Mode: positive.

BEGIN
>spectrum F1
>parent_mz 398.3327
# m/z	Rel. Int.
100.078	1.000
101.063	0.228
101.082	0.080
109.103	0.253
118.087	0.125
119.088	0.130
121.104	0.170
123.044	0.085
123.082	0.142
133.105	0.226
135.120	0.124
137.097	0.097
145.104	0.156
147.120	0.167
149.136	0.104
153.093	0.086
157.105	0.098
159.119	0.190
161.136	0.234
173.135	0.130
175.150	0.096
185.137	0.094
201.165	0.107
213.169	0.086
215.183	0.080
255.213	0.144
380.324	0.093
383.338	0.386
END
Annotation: Low-mass fragments fit 153.093 C9H13O2+, 118.087 C5H12NO2+, 109.103 C8H13+. Eluted at 6.8 min.

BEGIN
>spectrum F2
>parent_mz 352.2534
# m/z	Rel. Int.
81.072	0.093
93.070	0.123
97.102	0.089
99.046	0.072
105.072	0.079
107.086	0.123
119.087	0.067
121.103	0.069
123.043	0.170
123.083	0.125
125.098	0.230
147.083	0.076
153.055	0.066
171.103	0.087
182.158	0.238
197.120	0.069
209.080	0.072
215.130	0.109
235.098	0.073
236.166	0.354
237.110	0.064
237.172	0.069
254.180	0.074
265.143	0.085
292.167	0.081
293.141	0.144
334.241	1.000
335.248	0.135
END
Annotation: Mass differences fit H2O to 334.241. Low-mass fragments fit 121.103 C9H13+, 107.086 C8H11+, 99.046 C5H7O2+, 97.102 C7H13+, 93.070 C7H9+. Eluted at 6.6 min.

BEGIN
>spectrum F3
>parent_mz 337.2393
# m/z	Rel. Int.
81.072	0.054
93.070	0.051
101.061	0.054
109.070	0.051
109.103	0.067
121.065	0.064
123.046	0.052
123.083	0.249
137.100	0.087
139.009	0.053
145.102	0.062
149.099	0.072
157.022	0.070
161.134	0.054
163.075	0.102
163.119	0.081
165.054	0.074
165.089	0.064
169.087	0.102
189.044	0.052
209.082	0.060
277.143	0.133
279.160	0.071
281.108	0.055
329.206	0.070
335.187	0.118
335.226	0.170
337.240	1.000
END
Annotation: Ion formula probably C20H33O4+. This spectrum alone may not be enough to confirm it. Eluted at 6.3 min.

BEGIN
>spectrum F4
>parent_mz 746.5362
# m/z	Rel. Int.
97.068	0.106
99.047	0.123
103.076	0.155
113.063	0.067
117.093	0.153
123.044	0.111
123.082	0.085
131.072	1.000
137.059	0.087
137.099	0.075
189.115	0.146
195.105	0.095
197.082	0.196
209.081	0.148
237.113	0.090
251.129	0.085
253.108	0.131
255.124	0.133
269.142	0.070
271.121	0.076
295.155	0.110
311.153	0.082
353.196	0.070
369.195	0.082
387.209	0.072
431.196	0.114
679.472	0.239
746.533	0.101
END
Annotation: Tentative formulas, best first: C47H72NO6+ 0.10. Eluted at 6.7 min.

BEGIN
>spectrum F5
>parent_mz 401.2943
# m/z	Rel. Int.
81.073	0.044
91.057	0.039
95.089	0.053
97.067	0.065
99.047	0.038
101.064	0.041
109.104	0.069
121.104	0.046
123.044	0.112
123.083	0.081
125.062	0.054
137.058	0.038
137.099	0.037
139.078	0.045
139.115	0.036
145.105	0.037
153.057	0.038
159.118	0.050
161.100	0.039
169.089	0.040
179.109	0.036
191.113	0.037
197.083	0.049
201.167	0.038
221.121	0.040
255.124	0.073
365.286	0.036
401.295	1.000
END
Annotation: Low-mass fragments fit 159.118 C12H15+, 125.062 C7H9O2+, 97.067 C6H9O+. Eluted at 7.0 min.

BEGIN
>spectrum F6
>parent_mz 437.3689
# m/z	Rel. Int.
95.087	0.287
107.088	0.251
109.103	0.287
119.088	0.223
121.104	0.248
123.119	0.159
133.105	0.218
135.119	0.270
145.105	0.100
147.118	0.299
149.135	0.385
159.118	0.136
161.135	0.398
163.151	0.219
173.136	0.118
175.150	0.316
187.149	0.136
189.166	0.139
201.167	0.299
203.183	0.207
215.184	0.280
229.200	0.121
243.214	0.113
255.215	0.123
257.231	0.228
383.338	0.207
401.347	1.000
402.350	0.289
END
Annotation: Mass differences fit 2 H2O to 401.347, 3 H2O to 383.338. Low-mass fragments fit 159.118 C12H15+, 147.118 C11H15+, 123.119 C9H15+, 95.087 C7H11+. Eluted at 6.5 min.

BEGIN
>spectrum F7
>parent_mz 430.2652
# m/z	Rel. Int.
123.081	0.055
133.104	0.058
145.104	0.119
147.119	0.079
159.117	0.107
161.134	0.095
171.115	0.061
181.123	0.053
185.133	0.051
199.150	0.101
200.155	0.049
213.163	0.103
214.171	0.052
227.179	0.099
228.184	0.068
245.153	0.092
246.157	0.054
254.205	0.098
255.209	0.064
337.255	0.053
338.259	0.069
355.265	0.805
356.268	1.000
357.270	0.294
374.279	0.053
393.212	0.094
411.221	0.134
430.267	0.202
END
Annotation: Mass differences fit C2H2O3 to 356.268. Low-mass fragments fit 161.134 C12H17+, 159.117 C12H15+. Eluted at 5.7 min.

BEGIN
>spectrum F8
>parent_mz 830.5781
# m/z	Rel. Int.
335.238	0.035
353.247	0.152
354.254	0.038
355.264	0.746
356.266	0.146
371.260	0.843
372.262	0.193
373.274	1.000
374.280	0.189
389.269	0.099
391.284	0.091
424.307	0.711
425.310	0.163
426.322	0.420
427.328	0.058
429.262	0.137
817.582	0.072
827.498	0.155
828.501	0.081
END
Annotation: [2M+NH4]+ of C24H38O5; probably 3-Dehydrocholic acid, CC(CCC(=O)O)C1CCC2C3C(O)CC4CC(=O)CCC4(C)C3CC(O)C12C or a near isomer. Likely class: Steroids and steroid derivatives. This ion alone may not settle the call. Confidence 0.80. Eluted at 5.7 min.
Annotated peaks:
  426.322 C24H44NO5+
  424.307 C24H42NO5+
  391.284 C24H39O4+
  389.269 C24H37O4+
  373.274 C24H37O3+
  371.260 C24H35O3+
  355.264 C24H35O2+
  353.247 C24H33O2+

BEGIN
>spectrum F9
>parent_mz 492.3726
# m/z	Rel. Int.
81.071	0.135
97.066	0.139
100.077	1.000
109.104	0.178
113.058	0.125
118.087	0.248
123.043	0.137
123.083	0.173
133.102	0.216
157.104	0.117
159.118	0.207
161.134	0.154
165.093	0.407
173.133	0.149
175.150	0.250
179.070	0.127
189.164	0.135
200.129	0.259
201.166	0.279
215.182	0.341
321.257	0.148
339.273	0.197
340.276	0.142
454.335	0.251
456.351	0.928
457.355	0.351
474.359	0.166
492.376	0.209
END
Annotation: [M+H]+ of C29H49NO5; probably Val-UDCA, CC(C)C(NC(=O)CCC(C)C1CCC2C3C(O)CC4CC(O)CCC4(C)C3CCC12C)C(=O)O or a near isomer. Likely class: Steroids and steroid derivatives. Confidence 0.78. Eluted at 6.0 min.
Annotated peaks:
  474.359 C29H48NO4+ (loss of H2O)
  456.351 C29H46NO3+ (loss of 2 H2O)
  215.182 C16H23+
  201.166 C15H21+
  200.129 C10H18NO3+
  189.164 C14H21+
  179.070 C10H11O3+
  173.133 C13H17+
  165.093 C10H13O2+
  161.134 C12H17+
  159.118 C12H15+
  133.102 C10H13+
  118.087 C5H12NO2+
  100.077 C5H10NO+
  97.066 C6H9O+
  81.071 C6H9+

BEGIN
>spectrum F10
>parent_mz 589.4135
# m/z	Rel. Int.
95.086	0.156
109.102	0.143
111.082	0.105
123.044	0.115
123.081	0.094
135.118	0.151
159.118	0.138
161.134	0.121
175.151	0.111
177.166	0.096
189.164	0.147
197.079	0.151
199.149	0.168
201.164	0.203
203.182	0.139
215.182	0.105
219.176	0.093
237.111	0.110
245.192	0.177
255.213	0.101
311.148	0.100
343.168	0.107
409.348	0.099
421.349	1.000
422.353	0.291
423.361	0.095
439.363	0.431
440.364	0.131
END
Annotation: C35H57O7+; most likely C35H56O7 as [M+H]+. No structure assigned. Confidence 0.75. Eluted at 6.0 min.
Annotated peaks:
  423.361 C30H47O+
  421.349 C30H45O+
  409.348 C29H45O+
  311.148 C16H23O6+
  255.213 C19H27+
  245.192 C17H25O+
  237.111 C13H17O4+
  219.176 C15H23O+
  215.182 C16H23+
  203.182 C15H23+
  201.164 C15H21+
  199.149 C15H19+
  189.164 C14H21+
  161.134 C12H17+
  159.118 C12H15+
  135.118 C10H15+
  123.044 C7H7O2+
  111.082 C7H11O+
  109.102 C8H13+
  95.086 C7H11+

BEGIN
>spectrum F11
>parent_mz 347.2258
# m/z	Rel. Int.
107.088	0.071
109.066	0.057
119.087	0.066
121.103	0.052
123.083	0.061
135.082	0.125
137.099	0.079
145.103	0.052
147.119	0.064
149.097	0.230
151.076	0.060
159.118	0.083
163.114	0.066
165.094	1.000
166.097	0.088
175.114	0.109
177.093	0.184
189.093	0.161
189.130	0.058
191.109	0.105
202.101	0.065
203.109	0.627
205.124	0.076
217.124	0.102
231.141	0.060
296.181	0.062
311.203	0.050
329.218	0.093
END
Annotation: C21H31O4+; most likely C21H30O4 as [M+H]+. No structure assigned. Confidence 0.93. Eluted at 6.2 min.
Structure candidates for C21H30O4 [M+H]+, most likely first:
  Cc1c(C)c2c(c(C)c1O)C=CC(C)(CCCC(C)CCC(=O)O)O2 (in silico), p=13%
  not listed, p=87%
Annotated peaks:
  311.203 C21H27O2+ (loss of 2 H2O)
  231.141 C15H19O2+
  217.124 C14H17O2+
  205.124 C13H17O2+
  203.109 C13H15O2+
  189.130 C13H17O+
  189.093 C12H13O2+
  177.093 C11H13O2+
  175.114 C12H15O+
  163.114 C11H15O+
  159.118 C12H15+
  151.076 C9H11O2+
  149.097 C10H13O+
  147.119 C11H15+
  121.103 C9H13+
  119.087 C9H11+
  109.066 C7H9O+

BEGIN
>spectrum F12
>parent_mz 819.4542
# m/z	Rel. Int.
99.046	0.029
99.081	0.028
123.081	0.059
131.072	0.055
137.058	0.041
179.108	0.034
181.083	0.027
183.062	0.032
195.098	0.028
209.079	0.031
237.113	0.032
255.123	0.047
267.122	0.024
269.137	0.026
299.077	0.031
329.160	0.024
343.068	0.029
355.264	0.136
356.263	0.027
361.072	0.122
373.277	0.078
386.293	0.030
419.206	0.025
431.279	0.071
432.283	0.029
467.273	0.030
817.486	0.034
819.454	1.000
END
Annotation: [M+Na]+ of C42H68O14; a weak lead is Soyasaponin III, CC1(C)CC(O)C2(C)CCC3(C)C(=CCC4C5(C)CCC(OC6OC(C(=O)O)C(O)C(O)C6OC6OC(CO)C(O)C(O)C6O)C(C)(CO)C5CCC43C)C2C1 or something close to it. This ion alone may not settle the call. Confidence 0.61. Eluted at 5.9 min.
Annotated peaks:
  819.454 C42H68NaO14+ (precursor)
  373.277 C24H37O3+
  269.137 C12H22NaO5+
  209.079 C9H14NaO4+
  183.062 C7H12NaO4+
  181.083 C8H14NaO3+
  179.108 C11H15O2+
  131.072 C6H11O3+
  99.081 C6H11O+

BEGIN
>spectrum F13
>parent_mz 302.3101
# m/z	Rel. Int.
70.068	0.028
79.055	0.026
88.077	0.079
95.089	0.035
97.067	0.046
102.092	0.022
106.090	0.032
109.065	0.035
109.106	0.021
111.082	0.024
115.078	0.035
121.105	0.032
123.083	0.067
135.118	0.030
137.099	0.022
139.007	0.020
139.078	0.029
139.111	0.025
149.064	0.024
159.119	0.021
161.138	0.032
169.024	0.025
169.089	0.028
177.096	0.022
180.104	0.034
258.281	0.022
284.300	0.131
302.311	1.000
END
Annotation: Mass differences fit H2O to 284.300. Low-mass fragments fit 88.077 C4H10NO+, 79.055 C6H7+. Eluted at 6.5 min.

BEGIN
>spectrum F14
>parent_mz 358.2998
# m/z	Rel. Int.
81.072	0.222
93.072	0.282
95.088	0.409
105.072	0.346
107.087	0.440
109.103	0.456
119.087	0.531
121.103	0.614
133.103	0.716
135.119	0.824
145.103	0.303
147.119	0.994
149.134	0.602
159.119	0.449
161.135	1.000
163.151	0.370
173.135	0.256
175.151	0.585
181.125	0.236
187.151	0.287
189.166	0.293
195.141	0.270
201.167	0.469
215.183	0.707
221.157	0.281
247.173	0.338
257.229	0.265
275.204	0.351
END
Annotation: Low-mass fragments fit 149.134 C11H17+, 109.103 C8H13+. Eluted at 6.4 min.

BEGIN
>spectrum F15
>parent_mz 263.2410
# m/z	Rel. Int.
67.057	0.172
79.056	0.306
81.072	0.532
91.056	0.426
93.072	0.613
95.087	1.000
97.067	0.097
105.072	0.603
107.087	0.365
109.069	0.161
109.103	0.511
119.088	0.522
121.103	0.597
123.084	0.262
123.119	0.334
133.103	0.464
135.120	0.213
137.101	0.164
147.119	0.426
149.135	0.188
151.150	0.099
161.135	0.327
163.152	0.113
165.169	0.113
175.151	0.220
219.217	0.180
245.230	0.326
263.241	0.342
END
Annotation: Mass differences fit H2O to 245.230. Low-mass fragments fit 121.103 C9H13+, 109.103 C8H13+, 81.072 C6H9+, 79.056 C6H7+. Eluted at 7.2 min.

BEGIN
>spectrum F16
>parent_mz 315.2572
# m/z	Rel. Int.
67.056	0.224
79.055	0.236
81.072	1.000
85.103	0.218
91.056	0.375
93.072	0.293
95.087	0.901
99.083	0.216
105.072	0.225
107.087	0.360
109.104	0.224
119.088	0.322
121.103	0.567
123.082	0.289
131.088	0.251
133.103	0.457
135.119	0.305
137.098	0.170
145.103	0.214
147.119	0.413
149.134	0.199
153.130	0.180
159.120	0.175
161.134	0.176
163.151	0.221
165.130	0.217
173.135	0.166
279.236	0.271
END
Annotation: Mass differences fit 2 H2O to 279.236. Low-mass fragments fit 107.087 C8H11+, 95.087 C7H11+, 85.103 C6H13+, 79.055 C6H7+, 67.056 C5H7+. Eluted at 6.3 min.

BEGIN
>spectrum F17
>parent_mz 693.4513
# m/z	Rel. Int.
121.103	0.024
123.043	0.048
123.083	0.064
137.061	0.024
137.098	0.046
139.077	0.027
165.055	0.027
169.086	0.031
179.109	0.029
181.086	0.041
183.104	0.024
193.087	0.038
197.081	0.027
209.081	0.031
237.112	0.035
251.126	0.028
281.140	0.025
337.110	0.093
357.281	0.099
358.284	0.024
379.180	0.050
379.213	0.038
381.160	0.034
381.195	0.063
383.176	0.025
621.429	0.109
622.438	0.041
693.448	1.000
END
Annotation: Low-mass fragments fit 137.098 C9H13O+, 121.103 C9H13+. Eluted at 6.4 min.

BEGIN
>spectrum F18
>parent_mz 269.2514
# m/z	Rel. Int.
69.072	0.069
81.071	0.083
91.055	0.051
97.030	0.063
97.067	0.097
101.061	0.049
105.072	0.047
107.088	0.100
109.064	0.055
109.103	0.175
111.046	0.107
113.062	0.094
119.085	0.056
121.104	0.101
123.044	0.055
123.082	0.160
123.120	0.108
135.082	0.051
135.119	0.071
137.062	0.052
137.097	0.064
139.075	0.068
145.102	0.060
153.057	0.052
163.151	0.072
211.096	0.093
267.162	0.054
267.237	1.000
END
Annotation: Low-mass fragments fit 97.067 C6H9O+. Eluted at 7.3 min.

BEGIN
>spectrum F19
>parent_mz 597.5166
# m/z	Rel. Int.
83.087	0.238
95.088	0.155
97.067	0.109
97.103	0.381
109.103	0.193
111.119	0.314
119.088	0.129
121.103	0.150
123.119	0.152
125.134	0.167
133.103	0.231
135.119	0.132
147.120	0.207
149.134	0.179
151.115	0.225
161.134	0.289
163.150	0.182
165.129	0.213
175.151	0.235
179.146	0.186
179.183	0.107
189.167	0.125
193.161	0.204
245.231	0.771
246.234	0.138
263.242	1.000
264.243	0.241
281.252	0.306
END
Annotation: Low-mass fragments fit 165.129 C11H17O+, 149.134 C11H17+, 125.134 C9H17+, 123.119 C9H15+, 83.087 C6H11+. Eluted at 7.2 min.

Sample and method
Sample origin: Homo sapiens
Mass spectrometer: maXis
Material: feces (swab extract)
Extract: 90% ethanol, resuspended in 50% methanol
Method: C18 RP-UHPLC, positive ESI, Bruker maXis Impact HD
Data set: feeding study
Tags: human, fecal, swab wash test
Repository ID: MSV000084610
